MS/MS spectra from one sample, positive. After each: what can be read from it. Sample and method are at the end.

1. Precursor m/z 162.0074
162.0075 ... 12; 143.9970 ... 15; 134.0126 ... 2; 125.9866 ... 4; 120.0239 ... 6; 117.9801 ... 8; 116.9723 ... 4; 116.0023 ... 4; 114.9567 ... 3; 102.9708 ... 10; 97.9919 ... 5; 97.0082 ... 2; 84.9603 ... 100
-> Reads as inorganic or metal-containing ion. tR 4.5 min.

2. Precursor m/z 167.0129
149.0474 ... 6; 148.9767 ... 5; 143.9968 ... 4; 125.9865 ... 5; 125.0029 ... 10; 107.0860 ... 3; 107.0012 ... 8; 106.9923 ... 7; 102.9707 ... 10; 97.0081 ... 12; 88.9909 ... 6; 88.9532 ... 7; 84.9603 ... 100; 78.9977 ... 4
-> Likely calcium adduct ion: CaC5H7N2O2+. tR 4.5 min.

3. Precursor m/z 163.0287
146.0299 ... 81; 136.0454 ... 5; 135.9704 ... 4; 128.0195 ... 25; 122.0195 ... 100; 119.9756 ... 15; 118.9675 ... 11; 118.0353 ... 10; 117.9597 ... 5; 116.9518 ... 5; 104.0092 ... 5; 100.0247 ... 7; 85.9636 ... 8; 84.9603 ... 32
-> Reads as inorganic or metal-containing ion. tR 4.5 min.

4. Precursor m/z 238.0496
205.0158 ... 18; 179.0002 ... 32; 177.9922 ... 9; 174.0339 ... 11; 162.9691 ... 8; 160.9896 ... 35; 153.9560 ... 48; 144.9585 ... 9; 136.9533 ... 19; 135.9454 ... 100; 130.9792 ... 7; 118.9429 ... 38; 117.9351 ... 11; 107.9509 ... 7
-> Reads as inorganic or metal-containing ion. tR 4.5 min.

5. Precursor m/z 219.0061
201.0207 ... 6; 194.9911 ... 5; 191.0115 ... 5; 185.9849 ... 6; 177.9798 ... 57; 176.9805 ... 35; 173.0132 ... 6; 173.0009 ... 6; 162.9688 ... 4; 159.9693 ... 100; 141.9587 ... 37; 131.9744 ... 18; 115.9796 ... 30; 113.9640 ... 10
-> Reads as inorganic or metal-containing ion. tR 4.5 min.

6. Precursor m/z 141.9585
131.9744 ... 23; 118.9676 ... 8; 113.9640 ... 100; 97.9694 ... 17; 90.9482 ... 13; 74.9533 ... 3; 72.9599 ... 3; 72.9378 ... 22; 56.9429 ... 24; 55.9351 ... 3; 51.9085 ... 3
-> Reads as inorganic or metal-containing ion. tR 4.5 min.

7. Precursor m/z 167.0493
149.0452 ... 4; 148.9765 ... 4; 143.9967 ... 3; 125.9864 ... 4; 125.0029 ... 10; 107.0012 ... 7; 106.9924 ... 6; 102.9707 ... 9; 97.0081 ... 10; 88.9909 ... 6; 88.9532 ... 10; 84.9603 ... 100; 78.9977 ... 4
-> Likely calcium adduct ion: CaC6H11N2O+. tR 4.5 min.

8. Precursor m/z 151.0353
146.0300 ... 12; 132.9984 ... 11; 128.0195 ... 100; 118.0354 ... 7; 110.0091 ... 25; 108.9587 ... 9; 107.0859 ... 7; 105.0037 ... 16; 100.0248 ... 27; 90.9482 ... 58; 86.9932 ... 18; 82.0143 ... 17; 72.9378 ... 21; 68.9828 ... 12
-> Likely magnesium adduct ion: MgC5H7N2O2+. A better scan would help confirm this. tR 4.6 min.

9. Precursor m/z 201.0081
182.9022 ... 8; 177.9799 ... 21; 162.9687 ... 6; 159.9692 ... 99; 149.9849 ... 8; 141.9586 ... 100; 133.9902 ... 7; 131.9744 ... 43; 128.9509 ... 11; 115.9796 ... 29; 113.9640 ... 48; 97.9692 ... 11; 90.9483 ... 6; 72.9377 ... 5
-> Reads as inorganic or metal-containing ion. tR 4.6 min.

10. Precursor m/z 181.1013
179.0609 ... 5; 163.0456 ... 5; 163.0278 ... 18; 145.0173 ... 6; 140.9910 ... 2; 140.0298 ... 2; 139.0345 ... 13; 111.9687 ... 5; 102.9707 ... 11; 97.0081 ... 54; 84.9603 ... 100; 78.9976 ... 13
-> Likely calcium adduct ion: CaC8H17N2+. tR 4.6 min.

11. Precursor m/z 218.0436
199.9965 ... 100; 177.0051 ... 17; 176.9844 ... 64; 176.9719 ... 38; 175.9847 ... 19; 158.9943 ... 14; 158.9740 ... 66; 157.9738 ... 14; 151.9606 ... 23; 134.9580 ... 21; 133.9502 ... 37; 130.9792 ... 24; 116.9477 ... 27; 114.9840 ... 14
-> Reads as inorganic or metal-containing ion. tR 4.6 min.

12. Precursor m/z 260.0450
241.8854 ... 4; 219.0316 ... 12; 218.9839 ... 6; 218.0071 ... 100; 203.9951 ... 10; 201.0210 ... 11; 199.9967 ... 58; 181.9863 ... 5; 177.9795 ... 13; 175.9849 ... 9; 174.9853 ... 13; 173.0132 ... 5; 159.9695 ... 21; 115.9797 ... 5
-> Likely iron adduct ion: FeC8H16N2O4+. tR 4.6 min.

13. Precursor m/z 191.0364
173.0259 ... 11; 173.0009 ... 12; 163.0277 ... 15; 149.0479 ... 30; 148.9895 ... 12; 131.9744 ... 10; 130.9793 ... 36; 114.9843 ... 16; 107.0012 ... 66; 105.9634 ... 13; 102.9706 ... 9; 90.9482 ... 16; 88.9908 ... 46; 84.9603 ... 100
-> Likely calcium adduct ion: CaC7H9N3O+. tR 4.6 min.

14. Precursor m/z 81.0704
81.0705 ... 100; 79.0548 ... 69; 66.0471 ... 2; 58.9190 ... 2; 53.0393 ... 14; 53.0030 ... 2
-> Mass differences fit C2H4 to 53.0393. Small ions: 79.0548 C6H7+, 53.0393 C4H5+. tR 4.6 min.

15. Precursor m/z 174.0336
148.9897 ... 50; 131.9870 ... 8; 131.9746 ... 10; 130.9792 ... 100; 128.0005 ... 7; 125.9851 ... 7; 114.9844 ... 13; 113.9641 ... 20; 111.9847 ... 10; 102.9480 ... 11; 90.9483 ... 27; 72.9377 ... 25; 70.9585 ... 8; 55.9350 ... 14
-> Reads as inorganic or metal-containing ion. tR 4.7 min.

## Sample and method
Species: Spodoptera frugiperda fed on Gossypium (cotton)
MS platform: Q Exactive
Preparation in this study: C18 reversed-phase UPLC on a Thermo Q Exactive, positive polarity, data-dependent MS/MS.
Material: larval faeces
Method: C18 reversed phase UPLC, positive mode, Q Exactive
Title: Massive Cotton pos gutcontent faeces
Repository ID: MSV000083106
